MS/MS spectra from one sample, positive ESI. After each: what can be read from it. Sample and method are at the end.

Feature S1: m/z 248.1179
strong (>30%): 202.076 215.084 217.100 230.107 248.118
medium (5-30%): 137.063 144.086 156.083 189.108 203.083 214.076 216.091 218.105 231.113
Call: Losses from the precursor: H2O to 230.107, CH4O to 216.091, C2H6O to 202.076. Elutes at 2.6 min.

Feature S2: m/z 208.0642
strong (>30%): 162.059 [C6H12NO2S+ (CH2O2 lost)]
medium (5-30%): 116.054 [C5H10NS+ (C2H4O4 lost)] 134.064 [C5H12NOS+ (C2H2O3 lost)] 144.049 [C6H10NOS+ (CH2O2 + H2O lost)] 148.043 [C5H10NO2S+ (C2H4O2 lost)] 163.062
Call: Ion C7H14NO4S+, likely [M+H]+ of C7H13NO4S; structure open. Class: Carboxylic acids and derivatives. Elutes at 2.6 min.

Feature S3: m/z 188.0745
strong (>30%): 116.054 [C5H10NS+ (C3H4O2 lost)] 118.068 [C5H12NS+ (C3H2O2 lost)] 144.049 [C6H10NOS+ (C2H4O lost)] 162.059 [C6H12NO2S+ (C2H2 lost)]
medium (5-30%): 89.043 [C4H9S+ (C4H5NO2 lost)] 91.059 115.059 [C6H11S+ (C2H3NO2 lost)] 117.061 134.064 [C5H12NOS+ (C3H2O lost)] 142.069 [C7H12NS+ (CH2O2 lost)] 143.077 144.085 [C7H14NS+ (CO2 lost)] 146.063 148.044 [C5H10NO2S+ (C3H4 lost)]
Call: Ion formula probably C8H14NO2S+. This spectrum alone may not be enough to confirm it. Elutes at 2.6 min.
Ranked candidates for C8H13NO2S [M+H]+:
- 2-butan-2-yl-4,5-dihydro-1,3-thiazole-4-carboxylic acid, CCC(C)C1=NC(C(=O)O)CS1: 32%
- CCCCC1=NC(C(=O)O)CS1 (in silico): 4%
- none of these: 64%

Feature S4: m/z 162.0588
strong (>30%): 89.043 [C4H9S+ (C2H3NO2 lost)] 116.054 [C5H10NS+ (CH2O2 lost)] 134.064 [C5H12NOS+ (CO lost)] 144.049 [C6H10NOS+ (H2O lost)] 162.059 [C6H12NO2S+ precursor]
medium (5-30%): 106.070 [C4H12NS+ (C2O2 lost)] 107.053 [C4H11OS+ (C2HNO lost)] 117.060 133.056 145.054
weak (<5%): 91.058 [C4H11S+ (C2HNO2 lost)] 105.049 128.029 146.064
Call: Ion formula probably C6H12NO2S+. A better scan would help confirm this. Elutes at 2.6 min.

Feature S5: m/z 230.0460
strong (>30%): 162.059 [C6H12NO2S+ (CHNaO2 lost)] 163.062
medium (5-30%): 86.102 116.054 [C5H10NS+] 116.074 117.056 [C5H9O3+] 134.065 [C5H12NOS+ (C2HNaO3 lost)] 144.049 [C6H10NOS+ (CH3NaO3 lost)] 145.052 192.037 210.046 211.050 226.045 228.057
Call: Ion C7H13NNaO4S+, likely [M+Na]+ of C7H13NO4S; structure open. Another ion of the same compound would help confirm this. Elutes at 2.7 min.

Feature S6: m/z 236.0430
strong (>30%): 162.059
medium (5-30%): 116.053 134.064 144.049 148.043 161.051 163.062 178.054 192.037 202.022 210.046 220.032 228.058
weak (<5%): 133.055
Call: Candidate ion formulas, none certain: C8H14NO3S2+ (50% of fragment height). Elutes at 2.7 min.

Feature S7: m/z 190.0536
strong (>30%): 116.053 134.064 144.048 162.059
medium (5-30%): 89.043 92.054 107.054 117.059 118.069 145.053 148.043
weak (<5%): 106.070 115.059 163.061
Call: Reads as metal adduct ion. Elutes at 2.7 min.

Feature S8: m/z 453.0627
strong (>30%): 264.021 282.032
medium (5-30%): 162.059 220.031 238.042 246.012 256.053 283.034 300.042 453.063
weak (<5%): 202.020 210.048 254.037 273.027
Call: Candidate ion formulas, none certain: C18H17N2O10S+ (97% of fragment height). If right, neutral C18H16N2O10S, [M+H]+. Elutes at 2.7 min.

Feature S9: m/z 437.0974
strong (>30%): 162.059 230.046 [C12H8NO4+]
medium (5-30%): 190.053 208.064 231.049 264.021 282.032
weak (<5%): 163.062 283.035 300.042 411.079
Call: Ion formula probably C20H18N2NaO8+. Elutes at 2.7 min.

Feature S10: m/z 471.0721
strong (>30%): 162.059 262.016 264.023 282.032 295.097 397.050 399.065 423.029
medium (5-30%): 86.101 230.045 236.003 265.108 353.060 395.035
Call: Reads as metal adduct ion. Elutes at 2.8 min.

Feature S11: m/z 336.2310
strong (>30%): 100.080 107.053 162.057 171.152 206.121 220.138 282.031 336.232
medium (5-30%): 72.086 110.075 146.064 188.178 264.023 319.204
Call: Ion formula probably C18H30N3O3+. A better scan would help confirm this. Much of the strong signal is not assigned to this ion. Elutes at 2.8 min.

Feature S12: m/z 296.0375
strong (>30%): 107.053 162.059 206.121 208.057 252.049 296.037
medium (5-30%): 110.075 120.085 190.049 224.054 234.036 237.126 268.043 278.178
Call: Losses from the precursor: CO to 268.043, CO2 to 252.049. Elutes at 2.8 min.

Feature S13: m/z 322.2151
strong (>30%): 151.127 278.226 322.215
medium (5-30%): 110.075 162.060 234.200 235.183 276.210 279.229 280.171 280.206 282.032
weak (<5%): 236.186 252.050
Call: Losses from the precursor: C2H2O to 280.206, CO2 to 278.226, CH2O2 to 276.210. Elutes at 2.8 min.

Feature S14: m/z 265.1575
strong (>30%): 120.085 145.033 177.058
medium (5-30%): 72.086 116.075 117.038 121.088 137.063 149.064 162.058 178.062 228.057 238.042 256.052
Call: Ion C14H21N2O3+, likely [M+H]+ of C14H20N2O3; structure open. Much of the strong signal is not assigned to this ion. Elutes at 2.8 min.

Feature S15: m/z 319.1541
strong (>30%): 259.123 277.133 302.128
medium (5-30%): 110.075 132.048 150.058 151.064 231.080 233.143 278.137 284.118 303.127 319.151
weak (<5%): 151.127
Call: Losses from the precursor: NH3 to 302.128, H2O + NH3 to 284.118. Candidate ion formulas, none certain: C12H24N4O4P+ (65% of fragment height); C17H20N4NaO+ (54% of fragment height). Elutes at 2.9 min.

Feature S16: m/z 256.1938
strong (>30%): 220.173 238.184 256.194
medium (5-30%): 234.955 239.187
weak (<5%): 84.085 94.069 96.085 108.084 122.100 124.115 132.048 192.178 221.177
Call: Losses from the precursor: H2O to 238.184, 2 H2O to 220.173. Elutes at 2.9 min.

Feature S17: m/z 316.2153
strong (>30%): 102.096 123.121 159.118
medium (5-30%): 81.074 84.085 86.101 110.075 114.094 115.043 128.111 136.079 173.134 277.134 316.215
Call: Ion formula probably C16H30NO5+. A better scan would help confirm this. Much of the strong signal is not assigned to this ion. Elutes at 2.9 min.

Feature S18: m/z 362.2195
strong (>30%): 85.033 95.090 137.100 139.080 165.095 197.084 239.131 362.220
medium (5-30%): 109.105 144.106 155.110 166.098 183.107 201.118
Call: Ion formula probably C17H32NO7+. Much of the strong signal is not assigned to this ion. Elutes at 3.0 min.

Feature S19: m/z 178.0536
strong (>30%): 132.049 [C5H10NOS+ (CH2O2 lost)] 178.054 [C6H12NO3S+ precursor]
medium (5-30%): 104.054 [C4H10NS+ (C2H2O3 lost)] 105.045 110.064 128.055 133.052 136.045 146.065 160.044 [C6H10NO2S+ (H2O lost)] 174.988
weak (<5%): 108.049 [C3H10NOS+ (C3H2O2 lost)] 117.063 158.972
Call: Ion C6H12NO3S+, likely [M+H]+ of C6H11NO3S; structure open. A better scan would help confirm this. Elutes at 3.0 min.
Ranked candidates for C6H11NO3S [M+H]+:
- N-formyl-l-methionine, CSCCC(NC=O)C(=O)O: 15%
- none of these: 85%

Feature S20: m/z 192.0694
strong (>30%): 128.054 [C6H10NS+ (CH2O2 + H2O lost)] 146.064 [C6H12NOS+ (CH2O2 lost)]
medium (5-30%): 118.069 [C5H12NS+ (C2H2O3 lost)] 132.049 [C5H10NOS+ (C2H4O2 lost)] 147.067
weak (<5%): 129.054
Call: Tentatively N-acetyl-dl-methionine, CSCCC(NC(C)=O)C(=O)O (C7H13NO3S, [M+H]+). Class: Carboxylic acids and derivatives. Elutes at 3.1 min.
Ranked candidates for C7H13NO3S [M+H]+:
- N-acetyl-dl-methionine, CSCCC(NC(C)=O)C(=O)O: 52%
- CC(=O)CNC(CCS)C(=O)O: 5%
- none of these: 43%

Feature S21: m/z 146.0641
strong (>30%): 128.054 [C6H10NS+ (H2O lost)] 129.051 146.064 [C6H12NOS+ precursor]
medium (5-30%): 91.059 [C4H11S+ (C2HNO lost)] 105.049 117.062 118.068 132.049 [C5H10NOS+ (CH2 lost)]
weak (<5%): 77.044 101.043 [C5H9S+ (CH3NO lost)] 119.053 130.046
Call: Ion C6H12NOS+, likely [M+H]+ of C6H11NOS; structure open. A better scan would help confirm this. Elutes at 3.1 min.

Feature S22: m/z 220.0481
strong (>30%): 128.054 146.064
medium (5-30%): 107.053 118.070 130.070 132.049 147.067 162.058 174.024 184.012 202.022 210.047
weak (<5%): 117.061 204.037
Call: Candidate ion formulas, none certain: C8H14NO2S2+ (54% of fragment height). Elutes at 3.1 min.

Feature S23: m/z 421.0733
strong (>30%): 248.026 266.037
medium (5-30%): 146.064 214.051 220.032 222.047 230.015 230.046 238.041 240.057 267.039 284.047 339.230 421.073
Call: Candidate ion formulas, none certain: C18H17N2O8S+ (93% of fragment height). Elutes at 3.1 min.

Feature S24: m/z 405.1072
strong (>30%): 214.051 [C12H8NO3+]
medium (5-30%): 146.065 215.054 252.049 [C9H11NNaO6+] 266.037 379.090
weak (<5%): 208.059 230.142 248.030 323.199 335.100
Call: Ion formula probably C20H18N2NaO6+. Elutes at 3.1 min.

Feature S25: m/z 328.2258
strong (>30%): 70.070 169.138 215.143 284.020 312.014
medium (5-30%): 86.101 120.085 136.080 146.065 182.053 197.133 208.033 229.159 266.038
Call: Ion formula C16H30N3O4+; adduct and structure open. A better scan would help confirm this. Much of the strong signal is not assigned to this ion. Elutes at 3.1 min.

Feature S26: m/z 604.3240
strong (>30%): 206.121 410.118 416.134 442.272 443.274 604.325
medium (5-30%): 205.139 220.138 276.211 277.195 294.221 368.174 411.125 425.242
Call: Losses from the precursor: C6H10O5 to 442.272. Candidate ion formulas, none certain: C35H46N3O4S+ (90% of fragment height). Elutes at 3.1 min.

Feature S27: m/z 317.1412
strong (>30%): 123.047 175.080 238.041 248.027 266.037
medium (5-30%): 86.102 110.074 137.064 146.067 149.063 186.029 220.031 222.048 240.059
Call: Ion formula probably C18H21O5+. A better scan would help confirm this. Much of the strong signal is not assigned to this ion. Elutes at 3.2 min.

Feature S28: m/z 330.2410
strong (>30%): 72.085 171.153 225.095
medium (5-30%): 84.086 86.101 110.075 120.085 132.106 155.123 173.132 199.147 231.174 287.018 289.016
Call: Ion formula probably C16H32N3O4+. Much of the strong signal is not assigned to this ion. Elutes at 3.2 min.

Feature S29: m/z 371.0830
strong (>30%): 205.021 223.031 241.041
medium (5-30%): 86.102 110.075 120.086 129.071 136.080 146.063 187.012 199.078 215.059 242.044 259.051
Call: Reads as metal adduct ion. A better scan would help confirm this. Elutes at 3.3 min.

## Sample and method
Organism or sample type: Mus musculus
Instrument: impact
Sample metadata: latitude and longitude as deposited: 32.84 N, 117.26 W; extract: 50% methanol; health: healthy; infection phase: post; method: LC-MS C18 positive ESI, maXis Impact; time: day 17 post-infection; treatment: uninfected control; material: feces
MassIVE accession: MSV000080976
